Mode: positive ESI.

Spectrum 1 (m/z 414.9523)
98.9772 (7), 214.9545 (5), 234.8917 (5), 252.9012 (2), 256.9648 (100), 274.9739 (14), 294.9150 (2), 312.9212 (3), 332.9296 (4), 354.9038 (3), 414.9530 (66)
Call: Likely inorganic or metal-containing ion. (p = 0.80). Eluted at 18.6 min.

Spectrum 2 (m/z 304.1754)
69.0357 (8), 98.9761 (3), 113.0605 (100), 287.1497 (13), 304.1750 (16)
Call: [M+NH4]+ of C14H22O6, probably C=C(C)C(=O)OCCOCCOCCOC(=O)C(=C)C. Likely class: Carboxylic acids and derivatives. (p = 0.79). Eluted at 19.5 min.
Peak formulas, by exact mass: 304.1750 = precursor; 287.1497 = C14H23O6+ loss of NH3; 113.0605 = C6H9O2+ (*CCOC(=O)C(=C)C)
Possible structures for C14H22O6 [M+NH4]+ (probability): C=C(C)C(=O)OCCOCCOCCOC(=O)C(=C)C (79%); none of these (21%)

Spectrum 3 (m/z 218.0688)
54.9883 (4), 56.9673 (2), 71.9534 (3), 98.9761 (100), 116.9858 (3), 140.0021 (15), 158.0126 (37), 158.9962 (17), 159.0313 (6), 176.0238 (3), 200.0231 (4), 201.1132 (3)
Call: Likely calcium adduct ion: CaC7H16NO4+. (p = 0.62). Eluted at 18.6 min.

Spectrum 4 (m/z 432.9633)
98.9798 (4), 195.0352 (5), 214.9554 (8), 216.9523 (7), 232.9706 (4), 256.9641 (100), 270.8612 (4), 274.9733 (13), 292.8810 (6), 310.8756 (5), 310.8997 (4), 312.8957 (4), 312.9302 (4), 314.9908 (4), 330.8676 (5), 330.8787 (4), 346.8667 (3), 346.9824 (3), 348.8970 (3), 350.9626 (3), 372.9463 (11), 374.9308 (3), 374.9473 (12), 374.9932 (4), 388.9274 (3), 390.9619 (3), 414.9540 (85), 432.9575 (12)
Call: Precursor loses H2O to 414.9540, C2H4O2 to 372.9463. Eluted at 18.5 min.

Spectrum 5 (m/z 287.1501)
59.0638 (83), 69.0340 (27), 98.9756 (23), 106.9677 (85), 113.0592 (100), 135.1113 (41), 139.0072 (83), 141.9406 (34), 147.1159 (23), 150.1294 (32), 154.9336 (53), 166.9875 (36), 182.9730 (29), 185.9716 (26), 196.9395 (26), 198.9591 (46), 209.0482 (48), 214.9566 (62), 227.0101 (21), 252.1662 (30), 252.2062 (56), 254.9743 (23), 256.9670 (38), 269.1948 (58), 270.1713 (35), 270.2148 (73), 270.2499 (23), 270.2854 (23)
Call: Best ion formula, uncertain: C14H23O6+. A better scan would help confirm this. Much of the strong signal is not assigned to this ion. Eluted at 19.0 min.

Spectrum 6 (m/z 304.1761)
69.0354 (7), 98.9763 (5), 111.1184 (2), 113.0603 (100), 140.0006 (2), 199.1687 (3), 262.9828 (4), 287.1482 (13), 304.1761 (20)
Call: Best ion formula, uncertain: C14H26NO6+. The call may need more than this one scan. (p = 0.53). Eluted at 19.0 min.
Peak formulas, by exact mass: 304.1761 = precursor; 287.1482 = C14H23O6+ loss of NH3; 113.0603 = C6H9O2+
Possible structures for C14H22O6 [M+NH4]+ (probability): C=C(C)C(=O)OCCOCCOCCOC(=O)C(=C)C (27%); none of these (73%)

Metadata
Organism or sample type: Homo sapiens
Clinical group: bipolar disorder (type I)
Method: positive mode QTOF
Material: fasted plasma
Study: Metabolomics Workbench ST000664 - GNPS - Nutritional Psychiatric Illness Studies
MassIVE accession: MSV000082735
